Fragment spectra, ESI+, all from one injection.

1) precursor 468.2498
strong (>30%): 72.0810 [C4H10N+] 147.0440 [C9H7O2+] 177.0546 [C10H9O3+] 204.1019 [C12H14NO2+] 234.1124 [C13H16NO3+] 292.2017 [C16H26N3O2+] 322.2126 [C17H28N3O3+] 468.2490 [precursor]
medium (5-30%): 129.1387 [C7H17N2+] 145.0282 [C9H5O2+] 221.1284 [C12H17N2O2+] 251.1394 [C13H19N2O3+] 275.1752 [C16H23N2O2+] 305.1857 [C17H25N2O3+]
Annotation?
[M+H]+ of C26H33N3O5; a weak lead is COc1cc(C=CC(=O)NCCCCNCCCNC(=O)C=Cc2ccc(O)cc2)ccc1O or something close to it. (p = 0.52). Observed at 175 s.
Possible structures for C26H33N3O5 [M+H]+ (probability): 0.22 COc1cc(C=CC(=O)NCCCN(CCCCN)C(=O)C=Cc2ccc(O)cc2)ccc1O; 0.21 COc1cc(C=CC(=O)N(CCCCN)CCCNC(=O)C=Cc2ccc(O)cc2)ccc1O; 0.05 COc1cc(C=CC(=O)N(CCCN)CCCCNC(=O)C=Cc2ccc(O)cc2)ccc1O; 0.03 COc1cc(C=CC(=O)NCCCCNCCCNC(=O)C=Cc2ccc(O)cc2)ccc1O; 0.49 not listed

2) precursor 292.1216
strong (>30%): 72.0811 [C4H10N+] 147.0440 [C9H7O2+] 204.1019 [C12H14NO2+]
medium (5-30%): 221.1285 275.1754
weak (<5%): 112.1121 122.0270 129.1385
What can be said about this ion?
Ion C12H22NO5S+, likely [M+H]+ of C12H21NO5S; structure open. A better scan would help confirm this. (p = 0.83). Observed at 177 s.

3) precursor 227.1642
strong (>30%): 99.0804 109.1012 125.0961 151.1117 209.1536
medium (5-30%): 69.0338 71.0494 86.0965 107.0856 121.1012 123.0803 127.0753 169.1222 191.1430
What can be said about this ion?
Neutral losses: H2O to 209.1536, 2 H2O to 191.1430. By mass alone: 169.1222 C10H17O2+, 151.1117 C10H15O+, 127.0753 C7H11O2+, 125.0961 C8H13O+, 123.0803 C8H11O+, 121.1012 C9H13+, 109.1012 C8H13+, 107.0856 C8H11+, 99.0804 C6H11O+, 71.0494 C4H7O+, 69.0338 C4H5O+. Observed at 179 s.

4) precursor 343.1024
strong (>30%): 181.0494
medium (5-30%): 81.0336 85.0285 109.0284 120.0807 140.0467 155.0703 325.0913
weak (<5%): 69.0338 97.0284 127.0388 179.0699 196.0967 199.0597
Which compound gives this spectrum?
Neutral losses: H2O to 325.0913, C6H10O5 to 181.0494. By mass alone: 155.0703 C8H11O3+, 120.0807 C8H10N+, 109.0284 C6H5O2+, 85.0285 C4H5O2+, 81.0336 C5H5O+. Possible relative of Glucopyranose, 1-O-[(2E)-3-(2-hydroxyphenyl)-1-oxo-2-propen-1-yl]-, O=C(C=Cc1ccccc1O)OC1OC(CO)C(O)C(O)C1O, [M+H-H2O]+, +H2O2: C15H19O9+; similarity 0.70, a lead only. Observed at 182 s.

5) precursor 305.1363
strong (>30%): 149.0234 [C8H5O3+] 153.0182 [C7H5O4+] 259.0602 305.1359 [precursor]
medium (5-30%): 123.0439 [C7H7O2+] 167.0334 [C8H7O4+] 195.0287 231.0652 287.0545
weak (<5%): 135.0804 [C9H11O+] 151.0389 [C8H7O3+] 161.0228 [C9H5O3+] 179.0338 [C9H7O4+] 287.1284
What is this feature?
Ion formula probably C15H22NaO5+. Another ion of the same compound would help confirm this. (p = 0.72). Observed at 186 s.

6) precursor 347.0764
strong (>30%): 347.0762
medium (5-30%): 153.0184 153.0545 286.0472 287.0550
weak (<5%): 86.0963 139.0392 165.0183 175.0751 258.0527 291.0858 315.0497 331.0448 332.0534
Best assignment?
Neutral losses: CH4O to 315.0497, C2H4O2 to 287.0550. By mass alone: 153.0545 C8H9O3+, 139.0392 C7H7O3+, 86.0963 C5H12N+. Observed at 199 s.

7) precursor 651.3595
strong (>30%): 86.0965 [C5H12N+] 116.0705 [C5H10NO2+] 212.1278 [C11H18NO3+] 229.1544 [C11H21N2O3+] 264.1229 [C14H18NO4+] 311.1751 [C19H23N2O2+] 339.1701 [C20H23N2O3+] 341.1857 [C20H25N2O3+] 359.1964 [C20H27N2O4+] 369.1807 [C21H25N2O4+] 387.1912 [C21H27N2O5+] 482.2645 [C29H38O6+•]
medium (5-30%): 233.1647 [C14H21N2O+] 452.2542 [C28H36O5+•]
What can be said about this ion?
Ion formula probably C32H51N4O10+. (p = 0.64). Observed at 207 s.

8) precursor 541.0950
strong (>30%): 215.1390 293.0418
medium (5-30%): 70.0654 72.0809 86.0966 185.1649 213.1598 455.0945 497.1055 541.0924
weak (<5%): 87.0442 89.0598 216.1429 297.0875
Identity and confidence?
By mass alone: 86.0966 C5H12N+, 72.0809 C4H10N+, 70.0654 C4H8N+. Observed at 210 s.

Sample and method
Source given for the study: environmental samples
Instrument: Q Exactive
Sample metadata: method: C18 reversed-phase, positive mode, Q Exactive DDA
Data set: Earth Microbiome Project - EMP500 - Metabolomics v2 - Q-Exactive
